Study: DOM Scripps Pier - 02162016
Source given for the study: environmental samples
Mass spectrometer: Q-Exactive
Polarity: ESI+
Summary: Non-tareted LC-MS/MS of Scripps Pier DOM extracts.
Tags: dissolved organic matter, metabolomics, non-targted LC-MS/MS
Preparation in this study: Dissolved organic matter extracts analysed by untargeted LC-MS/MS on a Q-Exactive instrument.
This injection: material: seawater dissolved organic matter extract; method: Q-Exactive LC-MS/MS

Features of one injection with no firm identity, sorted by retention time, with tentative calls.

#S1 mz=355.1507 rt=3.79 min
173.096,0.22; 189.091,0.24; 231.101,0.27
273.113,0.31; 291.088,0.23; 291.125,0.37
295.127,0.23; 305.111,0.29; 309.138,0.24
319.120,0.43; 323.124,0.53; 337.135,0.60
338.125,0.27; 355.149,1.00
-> Tentative composition C16H23N2O7+. Another ion of the same compound would help confirm this. Confidence 0.76.
Peaks:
m/z 355.149 C16H23N2O7+ precursor
m/z 323.124 C15H19N2O6+
m/z 231.101 C14H15O3+
m/z 189.091 C12H13O2+
m/z 173.096 C12H13O+

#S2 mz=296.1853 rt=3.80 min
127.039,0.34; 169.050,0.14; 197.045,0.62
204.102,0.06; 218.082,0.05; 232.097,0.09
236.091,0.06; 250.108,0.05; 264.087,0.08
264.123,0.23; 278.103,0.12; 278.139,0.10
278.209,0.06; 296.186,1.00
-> Small ions: 169.050 C8H9O4+, 127.039 C6H7O3+.

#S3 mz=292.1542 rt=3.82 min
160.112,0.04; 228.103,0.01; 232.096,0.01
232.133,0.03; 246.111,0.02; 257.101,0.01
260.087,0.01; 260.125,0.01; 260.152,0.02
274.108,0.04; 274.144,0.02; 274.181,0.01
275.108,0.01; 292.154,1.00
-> Tentative composition C16H22NO4+. The call may need more than this one scan. Confidence 0.65.
Peaks:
m/z 292.154 C16H22NO4+ precursor
m/z 274.144 C16H20NO3+
m/z 232.133 C14H18NO2+
m/z 228.103 C14H14NO2+
m/z 160.112 C11H14N+

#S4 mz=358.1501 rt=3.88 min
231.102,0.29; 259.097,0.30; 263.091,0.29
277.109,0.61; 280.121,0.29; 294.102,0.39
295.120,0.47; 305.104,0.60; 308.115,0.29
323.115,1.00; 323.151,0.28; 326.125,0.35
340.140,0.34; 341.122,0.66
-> Tentative composition C16H24NO8+. Another ion of the same compound would help confirm this.

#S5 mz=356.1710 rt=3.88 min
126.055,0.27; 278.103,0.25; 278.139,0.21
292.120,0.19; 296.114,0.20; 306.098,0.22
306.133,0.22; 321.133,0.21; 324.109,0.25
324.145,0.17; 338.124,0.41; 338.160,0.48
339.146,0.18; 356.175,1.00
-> Neutral losses: H2O to 338.160, CH4O to 324.145, H2O + NH3 to 321.133. Small ions: 126.055 C6H8NO2+.

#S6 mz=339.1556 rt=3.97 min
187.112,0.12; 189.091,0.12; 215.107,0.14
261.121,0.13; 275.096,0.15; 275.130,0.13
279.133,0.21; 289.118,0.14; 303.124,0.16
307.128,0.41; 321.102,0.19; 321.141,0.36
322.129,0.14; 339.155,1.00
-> Tentative composition C16H23N2O6+. Another ion of the same compound would help confirm this. Confidence 0.76.
Peaks:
m/z 339.155 C16H23N2O6+ precursor
m/z 322.129 C16H20NO6+
m/z 307.128 C15H19N2O5+
m/z 289.118 C15H17N2O4+
m/z 215.107 C14H15O2+
m/z 189.091 C12H13O2+
m/z 187.112 C13H15O+

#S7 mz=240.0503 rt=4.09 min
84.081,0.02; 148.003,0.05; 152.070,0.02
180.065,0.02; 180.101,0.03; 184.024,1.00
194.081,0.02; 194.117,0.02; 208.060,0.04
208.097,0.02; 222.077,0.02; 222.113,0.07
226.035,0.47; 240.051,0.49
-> Tentative composition C10H10NO6+. Confidence 0.89.
Peaks:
m/z 240.051 C10H10NO6+ precursor
m/z 226.035 C9H8NO6+
m/z 184.024 C7H6NO5+
Candidates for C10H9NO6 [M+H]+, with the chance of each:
2,6-bis(methoxycarbonyl)pyridine-4-carboxylic acid, COC(=O)c1cc(C(=O)O)cc(C(=O)OC)n1 (0.41)
4,6-bis(methoxycarbonyl)pyridine-2-carboxylic acid, COC(=O)c1cc(C(=O)O)nc(C(=O)OC)c1 (0.05)
not listed (0.54)

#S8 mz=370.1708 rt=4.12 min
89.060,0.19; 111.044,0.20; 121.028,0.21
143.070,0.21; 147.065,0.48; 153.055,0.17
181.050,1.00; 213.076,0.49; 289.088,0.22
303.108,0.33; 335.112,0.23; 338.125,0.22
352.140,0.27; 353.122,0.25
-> Likely formula C14H24O10 ([M+NH4]+, ion C14H28NO10+). Confidence 0.85.
Peaks:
m/z 303.108 C13H19O8+
m/z 181.050 C9H9O4+
m/z 153.055 C8H9O3+
m/z 147.065 C6H11O4+
m/z 143.070 C7H11O3+
m/z 121.028 C7H5O2+
m/z 111.044 C6H7O2+
m/z 89.060 C4H9O2+

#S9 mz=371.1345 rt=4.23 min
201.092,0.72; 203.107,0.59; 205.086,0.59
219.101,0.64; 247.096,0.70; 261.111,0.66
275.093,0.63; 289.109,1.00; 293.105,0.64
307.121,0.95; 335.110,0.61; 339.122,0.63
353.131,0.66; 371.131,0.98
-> Likely formula C17H22O9 ([M+H]+, ion C17H23O9+). This scan alone may not settle the call. Confidence 0.91.
Peaks:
m/z 371.131 C17H23O9+ precursor
m/z 247.096 C14H15O4+
m/z 219.101 C13H15O3+
m/z 205.086 C12H13O3+
m/z 203.107 C13H15O2+
m/z 201.092 C13H13O2+

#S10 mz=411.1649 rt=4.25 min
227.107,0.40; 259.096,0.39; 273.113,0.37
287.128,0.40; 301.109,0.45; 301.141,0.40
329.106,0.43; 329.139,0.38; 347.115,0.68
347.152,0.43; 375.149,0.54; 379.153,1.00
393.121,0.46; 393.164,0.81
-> The ion is C20H27O9+. This scan alone may not settle the call.

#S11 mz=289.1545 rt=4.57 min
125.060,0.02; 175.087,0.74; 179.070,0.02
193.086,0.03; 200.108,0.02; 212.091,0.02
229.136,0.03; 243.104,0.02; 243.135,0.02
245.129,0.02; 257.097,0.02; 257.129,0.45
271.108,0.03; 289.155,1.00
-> Neutral losses: CH4O to 257.129. Ranked ion formulas (unconfirmed): C16H21N2O3+ 0.59. If right, neutral C16H20N2O3, [M+H]+. Assuming C16H21N2O3+: fragments: 257.129 C15H17N2O2+, 175.087 C10H11N2O+.

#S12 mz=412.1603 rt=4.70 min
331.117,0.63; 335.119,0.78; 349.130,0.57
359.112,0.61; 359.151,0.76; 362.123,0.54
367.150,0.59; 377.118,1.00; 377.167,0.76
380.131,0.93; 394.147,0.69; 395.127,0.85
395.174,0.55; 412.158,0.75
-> Tentative composition C19H26NO9+. Another ion of the same compound would help confirm this.

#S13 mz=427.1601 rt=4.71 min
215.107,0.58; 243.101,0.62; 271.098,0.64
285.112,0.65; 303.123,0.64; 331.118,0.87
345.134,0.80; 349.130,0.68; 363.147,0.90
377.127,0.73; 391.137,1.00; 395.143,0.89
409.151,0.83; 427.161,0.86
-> Likely formula C20H26O10 ([M+H]+, ion C20H27O10+). Confidence 0.96.
Peaks:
m/z 427.161 C20H27O10+ precursor
m/z 409.151 C20H25O9+
m/z 349.130 C18H21O7+
m/z 345.134 C19H21O6+
m/z 331.118 C18H19O6+
m/z 303.123 C17H19O5+
m/z 285.112 C17H17O4+
m/z 243.101 C15H15O3+
m/z 215.107 C14H15O2+

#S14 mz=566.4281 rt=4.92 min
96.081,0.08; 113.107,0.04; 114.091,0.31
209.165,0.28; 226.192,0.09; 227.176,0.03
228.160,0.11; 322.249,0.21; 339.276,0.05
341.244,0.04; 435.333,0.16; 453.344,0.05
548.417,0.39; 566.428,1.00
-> Tentatively O=C1CCCCCNC(=O)CCCCCNC(=O)CCCCCNC(=O)CCCCCNC(=O)CCCCCN1 (C30H55N5O5, [M+H]+). Confidence 0.58.
Peaks:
m/z 566.428 C30H56N5O5+ precursor
m/z 548.417 C30H54N5O4+
m/z 453.344 C24H45N4O4+
m/z 435.333 C24H43N4O3+
m/z 341.244 C18H33N2O4+
m/z 339.276 C18H35N4O2+
m/z 322.249 C18H32N3O2+
m/z 228.160 C12H22NO3+
m/z 227.176 C12H23N2O2+
m/z 226.192 C12H24N3O+
m/z 209.165 C12H21N2O+
m/z 114.091 C6H12NO+
m/z 113.107 C6H13N2+
m/z 96.081 C6H10N+
Candidates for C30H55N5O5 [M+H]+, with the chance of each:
O=C1CCCCCNC(=O)CCCCCNC(=O)CCCCCNC(=O)CCCCCNC(=O)CCCCCN1 (0.58)
not listed (0.42)

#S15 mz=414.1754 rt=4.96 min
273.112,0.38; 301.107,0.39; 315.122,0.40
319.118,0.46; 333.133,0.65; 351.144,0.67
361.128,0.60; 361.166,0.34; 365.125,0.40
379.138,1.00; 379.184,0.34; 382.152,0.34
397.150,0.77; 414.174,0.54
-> Neutral losses: NH3 to 397.150, H2O + NH3 to 379.138. Ranked ion formulas (unconfirmed): C19H28NO9+ 0.79. If right, neutral C19H24O9, [M+NH4]+. Assuming C19H28NO9+: main product ions: 397.150 C19H25O9+, 365.125 C18H21O8+, 361.128 C19H21O7+, 351.144 C18H23O7+, 333.133 C18H21O6+, 319.118 C17H19O6+, 315.122 C18H19O5+, 301.107 C17H17O5+, 273.112 C16H17O4+.

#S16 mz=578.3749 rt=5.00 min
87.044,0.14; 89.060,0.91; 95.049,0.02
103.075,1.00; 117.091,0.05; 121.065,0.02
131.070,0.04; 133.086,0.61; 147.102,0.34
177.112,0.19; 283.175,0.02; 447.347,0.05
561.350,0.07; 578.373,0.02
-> Tentatively COCCOCCOCCOCCOCCOCCOCCOCCOCCOCCOCCOCCO (C25H52O13, [M+NH4]+). Likely class: Organooxygen compounds. Confidence 0.70.
Peaks:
m/z 578.373 C25H56NO13+ precursor
m/z 561.350 C25H53O13+
m/z 177.112 C8H17O4+
m/z 147.102 C7H15O3+
m/z 133.086 C6H13O3+
m/z 117.091 C6H13O2+
m/z 103.075 C5H11O2+
m/z 89.060 C4H9O2+
m/z 87.044 C4H7O2+
Candidates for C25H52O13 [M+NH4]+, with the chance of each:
COCCOCCOCCOCCOCCOCCOCCOCCOCCOCCOCCOCCO (0.70)
not listed (0.30)

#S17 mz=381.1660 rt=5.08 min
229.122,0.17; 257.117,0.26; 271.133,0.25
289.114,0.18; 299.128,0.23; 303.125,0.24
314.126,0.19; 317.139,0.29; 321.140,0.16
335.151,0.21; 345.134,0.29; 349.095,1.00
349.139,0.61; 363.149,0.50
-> Neutral losses: CH4O to 349.139.

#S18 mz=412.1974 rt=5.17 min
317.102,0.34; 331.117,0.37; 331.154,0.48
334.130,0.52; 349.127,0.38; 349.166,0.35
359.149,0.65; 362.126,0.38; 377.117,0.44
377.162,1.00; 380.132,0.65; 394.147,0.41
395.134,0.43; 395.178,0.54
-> The ion is C20H30NO8+. This scan alone may not settle the call.

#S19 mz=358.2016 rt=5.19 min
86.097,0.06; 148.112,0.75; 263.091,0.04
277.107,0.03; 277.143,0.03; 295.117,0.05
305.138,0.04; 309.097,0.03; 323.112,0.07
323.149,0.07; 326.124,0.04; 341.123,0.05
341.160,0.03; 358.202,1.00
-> Tentative composition C21H28NO4+. Another ion of the same compound would help confirm this. Confidence 0.50.
Peaks:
m/z 358.202 C21H28NO4+ precursor
m/z 277.143 C16H21O4+
m/z 148.112 C10H14N+
m/z 86.097 C5H12N+

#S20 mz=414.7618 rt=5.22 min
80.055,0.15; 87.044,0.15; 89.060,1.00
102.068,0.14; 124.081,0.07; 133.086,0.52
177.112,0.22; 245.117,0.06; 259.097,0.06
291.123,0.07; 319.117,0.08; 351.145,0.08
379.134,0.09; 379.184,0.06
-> Small ions: 133.086 C6H13O3+, 89.060 C4H9O2+, 87.044 C4H7O2+. Often a marker: 133.086 (polyethylene glycol unit), 89.060 (polyethylene glycol unit); isomers are possible.

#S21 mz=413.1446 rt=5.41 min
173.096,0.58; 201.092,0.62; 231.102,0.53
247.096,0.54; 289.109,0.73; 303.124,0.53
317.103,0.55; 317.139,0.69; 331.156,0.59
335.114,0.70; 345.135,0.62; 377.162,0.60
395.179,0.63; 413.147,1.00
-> Tentative composition C19H25O10+. Confidence 0.81.
Peaks:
m/z 413.147 C19H25O10+ precursor
m/z 317.139 C18H21O5+
m/z 317.103 C17H17O6+
m/z 247.096 C14H15O4+
m/z 231.102 C14H15O3+
m/z 201.092 C13H13O2+
m/z 173.096 C12H13O+

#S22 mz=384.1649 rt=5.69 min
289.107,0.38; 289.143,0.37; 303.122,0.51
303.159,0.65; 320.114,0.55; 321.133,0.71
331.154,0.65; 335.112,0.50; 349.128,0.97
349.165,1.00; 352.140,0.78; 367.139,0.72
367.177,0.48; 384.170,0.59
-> Neutral losses: NH3 to 367.139, CH4O to 352.140, H2O + NH3 to 349.128.

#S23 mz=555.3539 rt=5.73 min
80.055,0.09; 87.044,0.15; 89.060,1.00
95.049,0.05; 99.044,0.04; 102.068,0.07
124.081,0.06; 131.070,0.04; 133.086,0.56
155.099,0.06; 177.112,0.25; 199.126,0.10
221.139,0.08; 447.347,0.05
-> Small ions: 133.086 C6H13O3+, 89.060 C4H9O2+, 87.044 C4H7O2+. Often a marker: 133.086 (polyethylene glycol unit), 89.060 (polyethylene glycol unit); isomers are possible.

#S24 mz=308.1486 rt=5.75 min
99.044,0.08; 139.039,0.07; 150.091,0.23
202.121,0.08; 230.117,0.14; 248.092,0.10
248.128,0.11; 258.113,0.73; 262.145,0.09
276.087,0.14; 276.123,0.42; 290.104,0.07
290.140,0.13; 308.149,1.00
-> Likely formula C16H21NO5 ([M+H]+, ion C16H22NO5+). Confidence 0.88.
Peaks:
m/z 308.149 C16H22NO5+ precursor
m/z 276.123 C15H18NO4+
m/z 258.113 C15H16NO3+
m/z 248.128 C14H18NO3+
m/z 248.092 C13H14NO4+
m/z 230.117 C14H16NO2+
m/z 150.091 C9H12NO+
m/z 139.039 C7H7O3+
m/z 99.044 C5H7O2+

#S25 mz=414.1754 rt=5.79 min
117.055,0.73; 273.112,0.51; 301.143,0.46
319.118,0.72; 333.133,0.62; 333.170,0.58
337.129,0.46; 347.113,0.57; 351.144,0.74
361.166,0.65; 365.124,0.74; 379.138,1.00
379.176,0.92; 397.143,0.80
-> The ion is C19H28NO9+. Confidence 1.00.
Peaks:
m/z 365.124 C18H21O8+
m/z 351.144 C18H23O7+
m/z 347.113 C18H19O7+
m/z 337.129 C17H21O7+
m/z 333.133 C18H21O6+
m/z 319.118 C17H19O6+
m/z 301.143 C18H21O4+
m/z 273.112 C16H17O4+
m/z 117.055 C5H9O3+

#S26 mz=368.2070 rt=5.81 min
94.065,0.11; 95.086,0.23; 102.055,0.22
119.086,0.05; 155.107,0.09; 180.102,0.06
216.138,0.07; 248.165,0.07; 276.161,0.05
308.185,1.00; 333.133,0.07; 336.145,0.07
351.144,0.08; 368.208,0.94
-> Likely formula C19H29NO6 ([M+H]+, ion C19H30NO6+). Confidence 0.79.
Peaks:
m/z 368.208 C19H30NO6+ precursor
m/z 308.185 C17H26NO4+
m/z 276.161 C16H22NO3+
m/z 248.165 C15H22NO2+
m/z 216.138 C14H18NO+
m/z 180.102 C10H14NO2+
m/z 155.107 C9H15O2+
m/z 119.086 C9H11+
m/z 102.055 C4H8NO2+
m/z 95.086 C7H11+
m/z 94.065 C6H8N+

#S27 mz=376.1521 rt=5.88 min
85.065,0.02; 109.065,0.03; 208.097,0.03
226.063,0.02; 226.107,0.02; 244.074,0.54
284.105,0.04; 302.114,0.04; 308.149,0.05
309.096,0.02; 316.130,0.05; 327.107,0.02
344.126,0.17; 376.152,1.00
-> Neutral losses: CH4O to 344.126. Small ions: 109.065 C7H9O+. Ranked ion formulas (unconfirmed): C16H27NO7P+ 0.11.

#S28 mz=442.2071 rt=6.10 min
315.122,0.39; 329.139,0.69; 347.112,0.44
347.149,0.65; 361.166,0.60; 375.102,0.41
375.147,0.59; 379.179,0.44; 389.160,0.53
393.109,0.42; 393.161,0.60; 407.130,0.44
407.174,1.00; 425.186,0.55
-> Tentative composition C21H32NO9+. Another ion of the same compound would help confirm this.

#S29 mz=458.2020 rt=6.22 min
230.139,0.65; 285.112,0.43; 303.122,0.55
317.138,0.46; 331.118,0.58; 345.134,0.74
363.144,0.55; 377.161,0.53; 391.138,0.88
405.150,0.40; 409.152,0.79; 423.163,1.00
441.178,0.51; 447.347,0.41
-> The ion is C21H32NO10+. This scan alone may not settle the call. Confidence 0.92.
Peaks:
m/z 391.138 C20H23O8+
m/z 377.161 C20H25O7+
m/z 363.144 C19H23O7+
m/z 345.134 C19H21O6+
m/z 331.118 C18H19O6+
m/z 317.138 C18H21O5+
m/z 230.139 C11H20NO4+
